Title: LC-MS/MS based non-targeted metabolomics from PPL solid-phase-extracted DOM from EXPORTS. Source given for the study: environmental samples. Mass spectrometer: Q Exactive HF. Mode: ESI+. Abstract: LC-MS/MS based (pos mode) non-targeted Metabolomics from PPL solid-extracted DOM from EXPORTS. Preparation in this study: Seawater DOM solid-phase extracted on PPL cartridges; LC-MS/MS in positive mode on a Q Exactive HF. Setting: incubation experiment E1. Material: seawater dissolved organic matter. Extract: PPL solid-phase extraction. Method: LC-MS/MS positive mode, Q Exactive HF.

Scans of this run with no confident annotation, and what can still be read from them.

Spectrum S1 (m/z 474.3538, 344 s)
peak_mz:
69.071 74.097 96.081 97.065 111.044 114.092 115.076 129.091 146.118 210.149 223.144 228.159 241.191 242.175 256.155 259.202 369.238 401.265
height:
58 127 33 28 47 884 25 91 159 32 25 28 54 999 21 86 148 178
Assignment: C24H48N3O6+; most likely C24H44N2O6 as [M+NH4]+. No structure assigned.
Peaks:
69.071 C5H9+
74.097 C4H12N+
111.044 C6H7O2+
114.092 C6H12NO+
129.091 C7H13O2+
146.118 C7H16NO2+
241.191 C13H25N2O2+
242.175 C13H24NO3+
259.202 C13H27N2O3+
401.265 C20H37N2O6+

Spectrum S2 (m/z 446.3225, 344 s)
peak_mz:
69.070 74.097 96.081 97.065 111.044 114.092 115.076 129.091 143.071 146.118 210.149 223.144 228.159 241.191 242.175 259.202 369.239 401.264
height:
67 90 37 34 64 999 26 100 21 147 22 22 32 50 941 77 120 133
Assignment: Best ion formula, uncertain: C22H44N3O6+.
Peaks:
69.070 C5H9+
74.097 C4H12N+
111.044 C6H7O2+
114.092 C6H12NO+
129.091 C7H13O2+
146.118 C7H16NO2+
241.191 C13H25N2O2+
242.175 C13H24NO3+
259.202 C13H27N2O3+
369.239 C19H33N2O5+

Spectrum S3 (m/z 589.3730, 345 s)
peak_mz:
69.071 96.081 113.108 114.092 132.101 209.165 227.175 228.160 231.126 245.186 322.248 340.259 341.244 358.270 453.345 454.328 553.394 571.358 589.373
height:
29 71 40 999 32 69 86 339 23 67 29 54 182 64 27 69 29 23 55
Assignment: Best ion formula, uncertain: C29H54ClN4O6+.
Possible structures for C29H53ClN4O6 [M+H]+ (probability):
O=C(O)CCCCCNC(=O)CCCCCNC(=O)CCCCCNC(=O)CCCCCNC(=O)CCCCCl (in silico) (15%)
something else (85%)
Peaks:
96.081 C6H10N+
113.108 C6H13N2+
114.092 C6H12NO+
209.165 C12H21N2O+
227.175 C12H23N2O2+
228.160 C12H22NO3+
245.186 C12H25N2O3+
341.244 C18H33N2O4+
454.328 C24H44N3O5+
589.373 precursor

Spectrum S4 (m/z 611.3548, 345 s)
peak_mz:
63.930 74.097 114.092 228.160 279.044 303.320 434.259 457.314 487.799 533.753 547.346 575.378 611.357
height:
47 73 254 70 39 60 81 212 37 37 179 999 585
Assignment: Precursor loses HCl to 575.378. Fragments with one fitting formula: 114.092 C6H12NO+.

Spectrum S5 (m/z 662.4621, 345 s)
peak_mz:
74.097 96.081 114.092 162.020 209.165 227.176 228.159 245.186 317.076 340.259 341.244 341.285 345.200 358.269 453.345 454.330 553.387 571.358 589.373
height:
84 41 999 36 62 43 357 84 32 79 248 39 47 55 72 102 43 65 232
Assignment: Fragments with one fitting formula: 114.092 C6H12NO+, 74.097 C4H12N+.

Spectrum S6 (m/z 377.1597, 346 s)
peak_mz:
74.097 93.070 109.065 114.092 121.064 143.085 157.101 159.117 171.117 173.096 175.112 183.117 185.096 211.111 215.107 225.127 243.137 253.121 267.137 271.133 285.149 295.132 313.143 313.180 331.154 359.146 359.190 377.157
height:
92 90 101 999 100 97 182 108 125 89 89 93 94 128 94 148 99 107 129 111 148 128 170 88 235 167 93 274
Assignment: C20H25O7+; most likely C20H24O7 as [M+H]+. No structure assigned.

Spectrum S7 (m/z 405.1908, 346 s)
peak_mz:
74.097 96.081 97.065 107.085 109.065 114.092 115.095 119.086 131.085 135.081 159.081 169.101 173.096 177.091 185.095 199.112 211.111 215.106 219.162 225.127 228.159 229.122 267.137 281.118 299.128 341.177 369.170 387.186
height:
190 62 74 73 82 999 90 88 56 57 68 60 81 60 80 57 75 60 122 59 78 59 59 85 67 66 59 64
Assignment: Best ion formula, uncertain: C22H29O7+. This scan alone may not settle the call. Much of the strong signal is not assigned to this ion.

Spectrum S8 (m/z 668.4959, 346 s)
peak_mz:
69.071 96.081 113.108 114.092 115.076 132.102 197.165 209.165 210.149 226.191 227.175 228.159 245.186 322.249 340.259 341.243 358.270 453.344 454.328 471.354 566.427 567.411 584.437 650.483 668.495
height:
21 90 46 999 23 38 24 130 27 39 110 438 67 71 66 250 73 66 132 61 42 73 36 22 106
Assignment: C35H66N5O7+; most likely C35H65N5O7 as [M+H]+. No structure assigned.
Possible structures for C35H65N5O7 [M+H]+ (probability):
CCCCC(=O)NCCCCCC(=O)NCCCCCC(=O)NCCCCCC(=O)NCCCCCC(=O)NCCCCCC(=O)O (in silico) (7%)
CC(C)CC(=O)NCCCCCC(=O)NCCCCCC(=O)NCCCCCC(=O)NCCCCCC(=O)NCCCCCC(=O)O (in silico) (3%)
something else (90%)
Peaks:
96.081 C6H10N+
113.108 C6H13N2+
114.092 C6H12NO+
209.165 C12H21N2O+
227.175 C12H23N2O2+
228.159 C12H22NO3+
245.186 C12H25N2O3+
322.249 C18H32N3O2+
340.259 C18H34N3O3+
341.243 C16H31N5O3+•
453.344 C24H45N4O4+
454.328 C24H44N3O5+
471.354 C24H47N4O5+
567.411 C30H55N4O6+
668.495 precursor

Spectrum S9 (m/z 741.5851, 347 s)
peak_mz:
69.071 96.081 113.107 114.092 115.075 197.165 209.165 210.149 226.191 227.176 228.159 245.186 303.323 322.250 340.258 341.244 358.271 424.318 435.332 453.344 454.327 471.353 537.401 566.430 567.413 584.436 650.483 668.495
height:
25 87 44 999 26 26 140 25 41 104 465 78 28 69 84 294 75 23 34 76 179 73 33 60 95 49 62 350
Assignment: Fragments with one fitting formula: 114.092 C6H12NO+, 96.081 C6H10N+.

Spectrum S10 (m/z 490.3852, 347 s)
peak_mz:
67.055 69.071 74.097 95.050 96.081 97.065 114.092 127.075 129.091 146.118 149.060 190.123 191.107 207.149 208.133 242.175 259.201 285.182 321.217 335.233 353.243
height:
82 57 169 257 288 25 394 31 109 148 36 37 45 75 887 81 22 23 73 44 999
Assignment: Fragments with one fitting formula: 146.118 C7H16NO2+, 129.091 C7H13O2+, 114.092 C6H12NO+, 96.081 C6H10N+, 95.050 C6H7O+, 74.097 C4H12N+, 69.071 C5H9+, 67.055 C5H7+.

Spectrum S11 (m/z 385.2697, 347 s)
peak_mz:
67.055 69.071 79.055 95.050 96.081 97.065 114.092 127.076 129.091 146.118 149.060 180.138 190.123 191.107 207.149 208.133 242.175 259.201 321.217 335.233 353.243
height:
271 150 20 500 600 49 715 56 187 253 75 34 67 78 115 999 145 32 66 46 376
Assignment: C20H37N2O5+; most likely C20H36N2O5 as [M+H]+. No structure assigned. Likely class: Fatty Acyls.
Peaks:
67.055 C5H7+
69.071 C5H9+
95.050 C6H7O+
96.081 C6H10N+
97.065 C6H9O+
114.092 C6H12NO+
127.076 C7H11O2+
129.091 C7H13O2+
146.118 C7H16NO2+
149.060 C9H9O2+
190.123 C12H16NO+
191.107 C12H15O2+
207.149 C12H19N2O+
208.133 C12H18NO2+
242.175 C13H24NO3+
335.233 C19H31N2O3+

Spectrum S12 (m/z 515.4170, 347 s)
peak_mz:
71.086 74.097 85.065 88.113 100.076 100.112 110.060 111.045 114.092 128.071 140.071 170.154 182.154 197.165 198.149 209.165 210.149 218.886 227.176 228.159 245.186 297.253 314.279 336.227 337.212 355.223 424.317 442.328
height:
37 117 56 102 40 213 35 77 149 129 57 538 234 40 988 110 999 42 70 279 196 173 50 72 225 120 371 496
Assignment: Fragments with one fitting formula: 170.154 C10H20NO+, 140.071 C7H10NO2+, 128.071 C6H10NO2+, 114.092 C6H12NO+, 111.045 C6H7O2+, 100.112 C6H14N+, 88.113 C5H14N+, 85.065 C5H9O+, 74.097 C4H12N+. Candidate ion formulas, none certain: C27H55N4O5+ (75% of fragment height).

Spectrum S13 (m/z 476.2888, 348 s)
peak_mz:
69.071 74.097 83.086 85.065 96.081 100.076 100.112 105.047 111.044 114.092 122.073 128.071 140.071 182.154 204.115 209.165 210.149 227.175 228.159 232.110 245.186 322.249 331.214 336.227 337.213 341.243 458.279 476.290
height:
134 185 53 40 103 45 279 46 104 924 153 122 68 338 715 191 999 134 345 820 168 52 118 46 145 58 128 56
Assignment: Precursor loses H2O to 458.279. Fragments with one fitting formula: 140.071 C7H10NO2+, 128.071 C6H10NO2+, 114.092 C6H12NO+, 111.044 C6H7O2+, 100.112 C6H14N+, 96.081 C6H10N+, 83.086 C6H11+, 74.097 C4H12N+, 69.071 C5H9+. Candidate ion formulas, none certain: C27H39N3NaO3+ (96% of fragment height).

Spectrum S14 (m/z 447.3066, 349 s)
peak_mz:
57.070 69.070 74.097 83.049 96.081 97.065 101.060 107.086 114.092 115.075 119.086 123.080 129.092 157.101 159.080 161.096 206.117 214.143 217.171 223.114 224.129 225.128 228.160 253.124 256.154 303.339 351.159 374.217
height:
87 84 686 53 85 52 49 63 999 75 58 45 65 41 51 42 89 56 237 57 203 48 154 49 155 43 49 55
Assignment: C22H43N2O7+; most likely C22H39NO7 as [M+NH4]+. No structure assigned.
Peaks:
57.070 C4H9+
69.070 C5H9+
74.097 C4H12N+
83.049 C5H7O+
96.081 C6H10N+
97.065 C6H9O+
101.060 C5H9O2+
107.086 C8H11+
114.092 C6H12NO+
115.075 C6H11O2+
119.086 C9H11+
123.080 C8H11O+
129.092 C7H13O2+
157.101 C12H13+
159.080 C11H11O+
161.096 C11H13O+
206.117 C12H16NO2+
214.143 C11H20NO3+
217.171 C14H21N2+
224.129 C12H18NO3+
225.128 C16H17O+
228.160 C12H22NO3+
374.217 C18H32NO7+

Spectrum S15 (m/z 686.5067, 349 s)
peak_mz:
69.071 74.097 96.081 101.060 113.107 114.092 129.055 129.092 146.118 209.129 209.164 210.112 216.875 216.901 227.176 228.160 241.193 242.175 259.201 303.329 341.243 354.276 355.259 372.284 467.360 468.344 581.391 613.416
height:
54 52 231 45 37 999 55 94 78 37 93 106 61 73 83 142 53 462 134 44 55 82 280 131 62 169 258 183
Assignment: C35H68N5O8+; most likely C35H64N4O8 as [M+NH4]+. No structure assigned.
Peaks:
69.071 C5H9+
74.097 C4H12N+
96.081 C6H10N+
101.060 C5H9O2+
114.092 C6H12NO+
129.055 C6H9O3+
129.092 C7H13O2+
146.118 C7H16NO2+
210.112 C9H14N4O2+•
227.176 C12H23N2O2+
228.160 C12H22NO3+
241.193 C13H25N2O2+
242.175 C13H24NO3+
259.201 C13H27N2O3+
354.276 C19H36N3O3+
468.344 C25H46N3O5+

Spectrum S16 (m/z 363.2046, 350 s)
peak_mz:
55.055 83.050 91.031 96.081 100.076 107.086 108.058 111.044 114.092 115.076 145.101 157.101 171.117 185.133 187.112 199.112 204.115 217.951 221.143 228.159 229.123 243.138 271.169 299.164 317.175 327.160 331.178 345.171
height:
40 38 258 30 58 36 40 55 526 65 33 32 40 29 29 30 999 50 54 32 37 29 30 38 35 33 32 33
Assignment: Fragments with one fitting formula: 115.076 C6H11O2+, 114.092 C6H12NO+, 111.044 C6H7O2+, 100.076 C5H10NO+.

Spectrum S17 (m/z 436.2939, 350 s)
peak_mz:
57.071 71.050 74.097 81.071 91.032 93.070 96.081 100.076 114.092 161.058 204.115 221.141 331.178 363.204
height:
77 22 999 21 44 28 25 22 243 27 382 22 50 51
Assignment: Fragments with one fitting formula: 114.092 C6H12NO+, 74.097 C4H12N+.

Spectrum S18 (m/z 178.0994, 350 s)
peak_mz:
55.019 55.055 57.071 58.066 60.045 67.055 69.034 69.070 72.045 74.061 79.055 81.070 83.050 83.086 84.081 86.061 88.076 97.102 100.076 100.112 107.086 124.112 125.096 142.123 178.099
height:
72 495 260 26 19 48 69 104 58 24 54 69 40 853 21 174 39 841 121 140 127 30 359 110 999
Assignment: C8H17ClNO+; most likely C8H16ClNO as [M+H]+. No structure assigned.
Possible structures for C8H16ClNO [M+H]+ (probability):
8-chlorooctanamide, NC(=O)CCCCCCCCl (34%)
3-chlorooctanamide, CCCCCC(Cl)CC(N)=O (6%)
something else (60%)
Peaks:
55.019 C3H3O+
55.055 C4H7+
57.071 C4H9+
67.055 C5H7+
69.034 C4H5O+
69.070 C5H9+
72.045 C3H6NO+
79.055 C6H7+
81.070 C6H9+
83.050 C5H7O+
83.086 C6H11+
86.061 C4H8NO+
88.076 C4H10NO+
97.102 C7H13+
100.076 C5H10NO+
100.112 C6H14N+
142.123 C8H16NO+
178.099 precursor

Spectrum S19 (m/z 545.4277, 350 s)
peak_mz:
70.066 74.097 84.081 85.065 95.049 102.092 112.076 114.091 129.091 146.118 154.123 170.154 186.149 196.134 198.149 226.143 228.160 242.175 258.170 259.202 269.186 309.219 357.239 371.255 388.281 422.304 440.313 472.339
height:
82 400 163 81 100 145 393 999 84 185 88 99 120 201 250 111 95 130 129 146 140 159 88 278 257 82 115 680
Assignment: Best ion formula, uncertain: C28H57N4O6+.
Peaks:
70.066 C4H8N+
74.097 C4H12N+
84.081 C5H10N+
85.065 C5H9O+
95.049 C6H7O+
102.092 C5H12NO+
112.076 C6H10NO+
114.091 C6H12NO+
129.091 C7H13O2+
146.118 C7H16NO2+
154.123 C9H16NO+
170.154 C10H20NO+
186.149 C10H20NO2+
196.134 C11H18NO2+
198.149 C11H20NO2+
226.143 C10H18N4O2+•
228.160 C12H22NO3+
242.175 C13H24NO3+
258.170 C13H24NO4+
259.202 C13H27N2O3+
269.186 C14H25N2O3+
357.239 C18H33N2O5+
371.255 C19H35N2O5+
388.281 C19H38N3O5+
440.313 C25H44O6+•
472.339 C24H46N3O6+
